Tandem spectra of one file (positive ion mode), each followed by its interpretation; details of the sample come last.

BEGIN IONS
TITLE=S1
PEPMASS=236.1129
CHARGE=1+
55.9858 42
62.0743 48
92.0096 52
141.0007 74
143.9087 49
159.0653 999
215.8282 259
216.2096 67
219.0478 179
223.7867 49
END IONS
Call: [M+NH4]+ of C9H14O6; best candidate, uncertain: triacetin, CC(=O)OCC(COC(C)=O)OC(C)=O. The call may need more than this one scan. Confidence 0.54. Eluted at 1331 s.
Candidates for C9H14O6 [M+NH4]+, with the chance of each: triacetin, CC(=O)OCC(COC(C)=O)OC(C)=O (0.54) | 1,1-diacetyloxypropan-2-yl acetate, CC(=O)OC(C)C(OC(C)=O)OC(C)=O (0.05) | something else (0.41)
Peaks: 159.0653: C7H11O4+

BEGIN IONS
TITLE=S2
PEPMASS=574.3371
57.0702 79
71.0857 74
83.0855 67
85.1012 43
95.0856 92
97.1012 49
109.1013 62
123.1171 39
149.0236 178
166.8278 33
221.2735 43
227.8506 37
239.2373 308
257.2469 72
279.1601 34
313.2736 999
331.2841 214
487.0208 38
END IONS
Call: Ion formula probably C32H48NO8+. This ion alone may not settle the call. Confidence 0.87. Eluted at 1331 s.
Peaks: 331.2841: C19H39O4+ | 313.2736: C19H37O3+ | 257.2469: C16H33O2+ | 239.2373: C16H31O+ | 149.0236: C8H5O3+ | 109.1013: C8H13+ | 97.1012: C7H13+ | 95.0856: C7H11+ | 85.1012: C6H13+ | 83.0855: C6H11+ | 71.0857: C5H11+ | 57.0702: C4H9+

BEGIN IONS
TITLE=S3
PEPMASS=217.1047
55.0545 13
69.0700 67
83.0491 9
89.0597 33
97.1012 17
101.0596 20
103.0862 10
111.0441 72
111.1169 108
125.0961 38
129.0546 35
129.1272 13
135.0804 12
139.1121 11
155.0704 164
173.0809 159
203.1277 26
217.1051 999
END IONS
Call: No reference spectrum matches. Tentative formulas, best first: C8H18NaO5+ (81% of fragment height). Fragments with one fitting formula: 173.0809 C8H13O4+, 89.0597 C4H9O2+, 55.0545 C4H7+. Eluted at 1332 s.

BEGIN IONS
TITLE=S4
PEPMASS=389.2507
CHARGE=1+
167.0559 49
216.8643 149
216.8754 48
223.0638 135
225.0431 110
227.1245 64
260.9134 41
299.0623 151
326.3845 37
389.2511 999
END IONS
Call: Likely siloxane background ion. A better scan would help confirm this. Confidence 0.93. Eluted at 1333 s.

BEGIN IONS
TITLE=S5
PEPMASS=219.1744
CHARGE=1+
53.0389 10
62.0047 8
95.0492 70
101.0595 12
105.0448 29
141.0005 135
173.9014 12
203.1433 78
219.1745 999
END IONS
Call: Ion formula probably C15H23O+. Eluted at 1335 s.

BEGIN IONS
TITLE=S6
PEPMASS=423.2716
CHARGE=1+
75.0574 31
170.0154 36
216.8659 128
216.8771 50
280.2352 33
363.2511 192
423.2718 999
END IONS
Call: Ion formula probably C22H40NaO6+. Eluted at 1350 s.

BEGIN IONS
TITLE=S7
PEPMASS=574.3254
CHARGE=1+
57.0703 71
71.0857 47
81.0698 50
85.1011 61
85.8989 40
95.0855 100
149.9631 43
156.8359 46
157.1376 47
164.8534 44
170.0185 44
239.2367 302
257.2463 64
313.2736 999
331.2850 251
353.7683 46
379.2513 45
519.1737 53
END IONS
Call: Tentatively the lipid SQMG 16:0 (C25H48O11S, [M+NH4]+). Confidence 0.56. Eluted at 1351 s.
Peaks: 379.2513: C19H39O5S+ | 331.2850: C19H39O4+ | 313.2736: C19H37O3+ | 239.2367: C16H31O+ | 95.0855: C7H11+ | 85.1011: C6H13+ | 81.0698: C6H9+ | 71.0857: C5H11+ | 57.0703: C4H9+

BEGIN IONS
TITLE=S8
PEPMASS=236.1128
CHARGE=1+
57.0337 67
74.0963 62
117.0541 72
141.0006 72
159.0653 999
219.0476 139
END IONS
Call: Likely triacetin, CC(=O)OCC(COC(C)=O)OC(C)=O or a close isomer (C9H14O6, [M+NH4]+). Confidence 0.81. Eluted at 1352 s.
Candidates for C9H14O6 [M+NH4]+, with the chance of each: triacetin, CC(=O)OCC(COC(C)=O)OC(C)=O (0.41) | 1,1-diacetyloxypropan-2-yl acetate, CC(=O)OC(C)C(OC(C)=O)OC(C)=O (0.04) | something else (0.55)
Peaks: 159.0653: C7H11O4+ | 117.0541: C5H9O3+ | 57.0337: C3H5O+

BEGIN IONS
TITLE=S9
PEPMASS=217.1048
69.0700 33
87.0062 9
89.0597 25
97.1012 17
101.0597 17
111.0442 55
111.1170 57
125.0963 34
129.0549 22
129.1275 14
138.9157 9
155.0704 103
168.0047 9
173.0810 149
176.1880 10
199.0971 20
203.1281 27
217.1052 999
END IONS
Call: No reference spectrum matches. Tentative formulas, best first: C8H18NaO5+ (73% of fragment height). Fragments with one fitting formula: 173.0810 C8H13O4+, 89.0597 C4H9O2+. Eluted at 1353 s.

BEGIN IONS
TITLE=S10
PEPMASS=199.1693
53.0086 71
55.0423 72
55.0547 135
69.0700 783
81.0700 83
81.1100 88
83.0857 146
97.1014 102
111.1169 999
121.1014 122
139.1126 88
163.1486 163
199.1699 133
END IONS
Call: C12H23O2+; most likely C12H22O2 as [M+H]+. No structure assigned. Confidence 0.71. Eluted at 1356 s.
Peaks: 199.1699: C12H23O2+ precursor | 163.1486: C12H19+ | 139.1126: C9H15O+ | 121.1014: C9H13+ | 111.1169: C8H15+ | 97.1014: C7H13+ | 83.0857: C6H11+ | 81.0700: C6H9+ | 69.0700: C5H9+ | 55.0547: C4H7+

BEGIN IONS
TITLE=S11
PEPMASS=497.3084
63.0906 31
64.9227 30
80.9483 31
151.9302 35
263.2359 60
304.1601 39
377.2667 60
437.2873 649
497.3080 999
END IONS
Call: Ion formula probably C25H46NaO8+. Confidence 0.88. Eluted at 1358 s.
Peaks: 497.3080: C25H46NaO8+ precursor | 437.2873: C23H42NaO6+ | 377.2667: C21H38NaO4+

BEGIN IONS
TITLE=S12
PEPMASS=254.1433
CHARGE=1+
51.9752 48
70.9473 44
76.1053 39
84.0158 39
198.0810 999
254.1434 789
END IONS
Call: Likely Irgarol, CSc1nc(NC2CC2)nc(NC(C)(C)C)n1 (C11H19N5S, [M+H]+). Class: Triazines. Confidence 0.90. Eluted at 1360 s.
Candidates for C11H19N5S [M+H]+, with the chance of each: Irgarol, CSc1nc(NC2CC2)nc(NC(C)(C)C)n1 (0.90) | something else (0.10)
Peaks: 254.1434: C11H20N5S+ precursor | 198.0810: C7H12N5S+ from *Nc1nc(NC2CC2)nc(SC)n1

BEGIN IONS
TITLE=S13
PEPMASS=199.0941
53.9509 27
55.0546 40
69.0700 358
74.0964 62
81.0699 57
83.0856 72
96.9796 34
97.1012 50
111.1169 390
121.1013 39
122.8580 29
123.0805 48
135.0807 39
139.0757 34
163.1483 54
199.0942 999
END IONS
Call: Ion formula probably C8H16NaO4+. Confidence 0.68. Eluted at 1362 s.
Peaks: 199.0942: C8H16NaO4+ precursor | 139.0757: C8H11O2+ | 123.0805: C8H11O+ | 97.1012: C7H13+ | 83.0856: C6H11+ | 81.0699: C6H9+ | 69.0700: C5H9+ | 55.0546: C4H7+

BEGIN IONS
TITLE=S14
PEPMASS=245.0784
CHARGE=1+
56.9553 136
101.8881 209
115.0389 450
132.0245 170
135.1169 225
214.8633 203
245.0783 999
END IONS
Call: Ion formula C12H14NaO4+; adduct and structure open. This ion alone may not settle the call. Eluted at 1362 s.

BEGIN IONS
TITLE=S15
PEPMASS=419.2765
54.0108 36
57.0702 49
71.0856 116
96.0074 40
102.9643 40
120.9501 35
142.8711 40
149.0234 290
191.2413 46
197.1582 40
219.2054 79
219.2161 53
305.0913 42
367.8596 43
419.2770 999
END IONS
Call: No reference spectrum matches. No formula scored well. Fragments with one fitting formula: 71.0856 C5H11+, 57.0702 C4H9+. Eluted at 1362 s.

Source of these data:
Method: laboratory 24
Run type: blank
Project: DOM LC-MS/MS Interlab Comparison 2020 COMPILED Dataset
